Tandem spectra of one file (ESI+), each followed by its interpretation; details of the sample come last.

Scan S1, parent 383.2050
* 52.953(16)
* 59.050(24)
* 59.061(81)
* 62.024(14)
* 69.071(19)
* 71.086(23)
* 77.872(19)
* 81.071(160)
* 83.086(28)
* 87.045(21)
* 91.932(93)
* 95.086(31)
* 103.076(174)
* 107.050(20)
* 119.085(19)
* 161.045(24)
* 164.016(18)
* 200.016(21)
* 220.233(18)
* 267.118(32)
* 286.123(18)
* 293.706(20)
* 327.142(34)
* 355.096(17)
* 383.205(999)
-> [M+Na]+ of C18H32O7, probably Tributyl citrate, CCCCOC(=O)CC(O)(CC(=O)OCCCC)C(=O)OCCCC. This scan alone may not settle the call. Confidence 0.74. RT 381 s.
Ranked candidates for C18H32O7 [M+Na]+: Tributyl citrate, CCCCOC(=O)CC(O)(CC(=O)OCCCC)C(=O)OCCCC 0.74; not listed 0.26
Annotated peaks: 383.205 = C18H32NaO7+ (precursor); 327.142 = C14H24NaO7+ (C4H8 lost); 161.045 = C6H9O5+; 107.050 = C7H7O+; 103.076 = C5H11O2+; 95.086 = C7H11+; 87.045 = C4H7O2+; 83.086 = C6H11+; 81.071 = C6H9+; 71.086 = C5H11+; 69.071 = C5H9+; 59.050 = C3H7O+

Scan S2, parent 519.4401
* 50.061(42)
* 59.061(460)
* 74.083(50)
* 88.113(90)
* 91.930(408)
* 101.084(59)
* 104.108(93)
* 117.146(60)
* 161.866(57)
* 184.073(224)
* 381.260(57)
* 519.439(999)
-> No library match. No formula scored well. Low-mass fragments fit 104.108 C5H14NO+, 88.113 C5H14N+, 59.061 C2H7N2+. Commonly read as 104.108 (choline), though other structures fit. RT 383 s.

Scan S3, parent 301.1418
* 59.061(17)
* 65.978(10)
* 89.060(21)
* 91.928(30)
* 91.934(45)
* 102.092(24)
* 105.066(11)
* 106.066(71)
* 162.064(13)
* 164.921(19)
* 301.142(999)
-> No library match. No formula scored well. Low-mass fragments fit 89.060 C4H9O2+, 59.061 C2H7N2+. Commonly read as 89.060 (polyethylene glycol unit), though other structures fit. RT 384 s.

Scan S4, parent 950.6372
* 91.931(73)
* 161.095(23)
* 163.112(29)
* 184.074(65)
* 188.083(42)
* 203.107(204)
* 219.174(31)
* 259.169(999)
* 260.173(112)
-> Ion formula probably C56H88NO11+. Confidence 0.51. RT 384 s.
Annotated peaks: 259.169 = C17H23O2+; 203.107 = C13H15O2+

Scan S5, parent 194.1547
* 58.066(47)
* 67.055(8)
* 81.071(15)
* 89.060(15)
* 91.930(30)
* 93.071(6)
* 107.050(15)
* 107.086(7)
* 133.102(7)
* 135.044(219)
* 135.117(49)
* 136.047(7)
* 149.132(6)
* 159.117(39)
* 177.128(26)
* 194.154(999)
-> C12H20NO+; most likely C12H19NO as [M+H]+. No structure assigned. RT 385 s.

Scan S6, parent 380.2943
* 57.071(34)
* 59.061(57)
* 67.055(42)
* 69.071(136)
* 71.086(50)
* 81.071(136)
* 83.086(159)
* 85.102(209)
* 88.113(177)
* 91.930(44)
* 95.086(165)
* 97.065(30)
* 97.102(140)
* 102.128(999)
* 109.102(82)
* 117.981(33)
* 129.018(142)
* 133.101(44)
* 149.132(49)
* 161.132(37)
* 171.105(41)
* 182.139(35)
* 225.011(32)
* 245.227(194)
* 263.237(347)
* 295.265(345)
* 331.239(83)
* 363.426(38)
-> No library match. No formula scored well. Low-mass fragments fit 102.128 C6H16N+, 97.102 C7H13+, 95.086 C7H11+, 88.113 C5H14N+, 85.102 C6H13+, 83.086 C6H11+, 81.071 C6H9+, 69.071 C5H9+, 59.061 C2H7N2+. RT 391 s.

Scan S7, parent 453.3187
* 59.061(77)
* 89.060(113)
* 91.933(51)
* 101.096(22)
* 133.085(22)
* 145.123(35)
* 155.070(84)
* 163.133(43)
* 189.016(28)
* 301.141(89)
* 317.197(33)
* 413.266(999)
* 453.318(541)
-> Ion formula probably C24H46NaO6+. This scan alone may not settle the call. Some main peaks are unassigned, so the spectrum may be mixed. RT 392 s.

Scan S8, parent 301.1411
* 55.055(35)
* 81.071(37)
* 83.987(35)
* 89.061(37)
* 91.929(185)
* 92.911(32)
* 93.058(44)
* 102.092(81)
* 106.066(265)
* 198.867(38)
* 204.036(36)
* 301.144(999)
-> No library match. No formula scored well. Low-mass fragments fit 89.061 C4H9O2+, 81.071 C6H9+, 55.055 C4H7+. RT 393 s.

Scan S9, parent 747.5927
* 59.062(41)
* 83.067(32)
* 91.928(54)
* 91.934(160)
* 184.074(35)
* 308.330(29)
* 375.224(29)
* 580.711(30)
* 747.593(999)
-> Ion formula probably C42H84O8P+. This scan alone may not settle the call. RT 393 s.

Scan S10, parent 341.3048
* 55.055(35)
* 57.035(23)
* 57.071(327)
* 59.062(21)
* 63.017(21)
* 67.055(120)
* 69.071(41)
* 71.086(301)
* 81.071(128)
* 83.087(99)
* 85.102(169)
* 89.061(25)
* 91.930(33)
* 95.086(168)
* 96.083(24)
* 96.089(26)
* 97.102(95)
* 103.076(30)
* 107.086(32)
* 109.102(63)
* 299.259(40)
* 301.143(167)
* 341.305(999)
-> Likely the lipid MG 18:0 (C21H42O4, [M+H-H2O]+). Confidence 0.90. RT 395 s.
Annotated peaks: 341.305 = C21H41O3+ (precursor); 299.259 = C18H35O3+ (C3H6 lost); 109.102 = C8H13+; 107.086 = C8H11+; 103.076 = C5H11O2+; 97.102 = C7H13+; 95.086 = C7H11+; 85.102 = C6H13+; 83.087 = C6H11+; 81.071 = C6H9+; 71.086 = C5H11+; 69.071 = C5H9+; 67.055 = C5H7+; 57.071 = C4H9+; 57.035 = C3H5O+; 55.055 = C4H7+

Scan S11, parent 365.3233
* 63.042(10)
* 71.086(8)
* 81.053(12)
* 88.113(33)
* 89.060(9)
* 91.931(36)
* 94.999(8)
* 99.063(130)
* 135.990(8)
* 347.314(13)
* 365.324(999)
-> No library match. No formula scored well. Neutral losses: H2O to 347.314. Low-mass fragments fit 89.060 C4H9O2+, 88.113 C5H14N+, 71.086 C5H11+. RT 396 s.

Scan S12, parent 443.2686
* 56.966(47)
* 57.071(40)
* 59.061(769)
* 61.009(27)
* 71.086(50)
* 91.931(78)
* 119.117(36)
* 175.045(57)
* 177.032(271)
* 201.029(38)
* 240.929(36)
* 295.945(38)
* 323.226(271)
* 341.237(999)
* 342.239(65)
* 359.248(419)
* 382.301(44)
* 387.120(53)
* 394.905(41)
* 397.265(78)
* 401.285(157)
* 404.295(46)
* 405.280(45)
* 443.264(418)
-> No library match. Candidate ion formulas, none certain: C21H39N4O4S+ (score 0.17, explains 70%). Low-mass fragments fit 71.086 C5H11+, 59.061 C2H7N2+. RT 398 s.

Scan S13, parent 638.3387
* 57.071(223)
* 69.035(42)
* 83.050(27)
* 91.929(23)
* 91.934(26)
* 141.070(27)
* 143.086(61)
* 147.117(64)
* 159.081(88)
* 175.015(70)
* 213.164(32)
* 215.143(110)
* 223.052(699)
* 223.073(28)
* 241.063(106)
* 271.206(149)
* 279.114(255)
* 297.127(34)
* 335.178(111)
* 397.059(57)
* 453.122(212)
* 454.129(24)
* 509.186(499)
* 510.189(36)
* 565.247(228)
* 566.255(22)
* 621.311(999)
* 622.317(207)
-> [M+NH4]+ of C33H50O7P2; best candidate, uncertain: CC(C)(C)c1ccc(OP2OCC3(CO2)COP(=O)(Oc2ccc(C(C)(C)C)cc2C(C)(C)C)OC3)c(C(C)(C)C)c1. Confidence 0.55. RT 400 s.
Ranked candidates for C33H50O7P2 [M+NH4]+: CC(C)(C)c1ccc(OP2OCC3(CO2)COP(=O)(Oc2ccc(C(C)(C)C)cc2C(C)(C)C)OC3)c(C(C)(C)C)c1 0.55; not listed 0.45
Annotated peaks: 621.311 = C33H51O7P2+ (NH3 lost); 565.247 = C29H43O7P2+ (C4H11N lost); 509.186 = C25H35O7P2+; 453.122 = C21H27O7P2+; 397.059 = C17H19O7P2+; 271.206 = C19H27O+; 241.063 = C11H14O4P+; 215.143 = C15H19O+; 175.015 = C6H8O4P+; 159.081 = C11H11O+; 147.117 = C11H15+; 143.086 = C11H11+; 69.035 = C4H5O+; 57.071 = C4H9+

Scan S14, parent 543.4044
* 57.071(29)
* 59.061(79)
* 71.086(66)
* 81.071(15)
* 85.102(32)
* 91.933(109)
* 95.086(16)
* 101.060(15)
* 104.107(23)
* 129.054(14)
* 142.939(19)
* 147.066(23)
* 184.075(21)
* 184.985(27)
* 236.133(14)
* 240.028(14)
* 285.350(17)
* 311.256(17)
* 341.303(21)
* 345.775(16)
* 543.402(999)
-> Ion formula probably C32H56NaO5+. This ion alone may not settle the call. RT 401 s.

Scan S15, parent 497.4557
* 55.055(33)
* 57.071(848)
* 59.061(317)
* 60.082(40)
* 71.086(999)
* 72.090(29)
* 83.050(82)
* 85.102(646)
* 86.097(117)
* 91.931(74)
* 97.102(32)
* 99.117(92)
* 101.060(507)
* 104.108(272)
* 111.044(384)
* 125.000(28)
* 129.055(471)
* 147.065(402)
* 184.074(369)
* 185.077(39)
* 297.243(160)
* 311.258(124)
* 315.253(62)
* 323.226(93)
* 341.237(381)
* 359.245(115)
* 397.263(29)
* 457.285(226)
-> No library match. No formula scored well. Low-mass fragments fit 104.108 C5H14NO+, 99.117 C7H15+, 86.097 C5H12N+, 85.102 C6H13+, 71.086 C5H11+, 59.061 C2H7N2+, 57.071 C4H9+. Commonly read as 104.108 (choline), though other structures fit. RT 407 s.

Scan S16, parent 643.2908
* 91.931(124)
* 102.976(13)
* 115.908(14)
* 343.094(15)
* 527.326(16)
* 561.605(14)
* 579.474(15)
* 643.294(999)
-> The ion is C33H50NaO7P2+. This ion alone may not settle the call. RT 408 s.

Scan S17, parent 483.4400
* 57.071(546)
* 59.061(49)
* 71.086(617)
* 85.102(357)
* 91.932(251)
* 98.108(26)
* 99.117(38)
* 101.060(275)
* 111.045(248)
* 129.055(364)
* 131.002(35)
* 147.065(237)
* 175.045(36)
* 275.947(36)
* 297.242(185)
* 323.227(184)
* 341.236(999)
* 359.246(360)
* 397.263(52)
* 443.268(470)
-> C30H59O4+; most likely C30H58O4 as [M+H]+. No structure assigned. Class: Fatty Acyls. Confidence 0.98. RT 409 s.
Ranked candidates for C30H58O4 [M+H]+: bis(10-methylundecyl) hexanedioate, CC(C)CCCCCCCCCOC(=O)CCCCC(=O)OCCCCCCCCCC(C)C 0.17; didodecyl hexanedioate, CCCCCCCCCCCCOC(=O)CCCCC(=O)OCCCCCCCCCCCC 0.15; bis(2-ethyldecyl) hexanedioate, CCCCCCCCC(CC)COC(=O)CCCCC(=O)OCC(CC)CCCCCCCC 0.05; bis(2-butyloctyl) hexanedioate, CCCCCCC(CCCC)COC(=O)CCCCC(=O)OCC(CCCC)CCCCCC 0.04; not listed 0.59
Annotated peaks: 297.242 = C18H33O3+; 147.065 = C6H11O4+; 129.055 = C6H9O3+; 111.045 = C6H7O2+; 101.060 = C5H9O2+; 85.102 = C6H13+; 71.086 = C5H11+; 57.071 = C4H9+

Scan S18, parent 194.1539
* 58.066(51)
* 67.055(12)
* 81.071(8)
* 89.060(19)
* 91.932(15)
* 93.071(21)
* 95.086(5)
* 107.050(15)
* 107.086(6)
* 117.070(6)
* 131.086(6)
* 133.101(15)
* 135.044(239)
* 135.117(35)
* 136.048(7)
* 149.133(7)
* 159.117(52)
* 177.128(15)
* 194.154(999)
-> C12H20NO+; most likely C12H19NO as [M+H]+. No structure assigned. RT 410 s.

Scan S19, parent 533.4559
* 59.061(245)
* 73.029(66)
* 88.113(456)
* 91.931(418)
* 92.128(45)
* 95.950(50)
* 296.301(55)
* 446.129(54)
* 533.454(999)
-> The ion is C32H62NaO4+. This ion alone may not settle the call. Some main peaks are unassigned, so the spectrum may be mixed. RT 415 s.

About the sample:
Sample origin: Homo sapiens
Mass spectrometer: Q-Exactive
Preparation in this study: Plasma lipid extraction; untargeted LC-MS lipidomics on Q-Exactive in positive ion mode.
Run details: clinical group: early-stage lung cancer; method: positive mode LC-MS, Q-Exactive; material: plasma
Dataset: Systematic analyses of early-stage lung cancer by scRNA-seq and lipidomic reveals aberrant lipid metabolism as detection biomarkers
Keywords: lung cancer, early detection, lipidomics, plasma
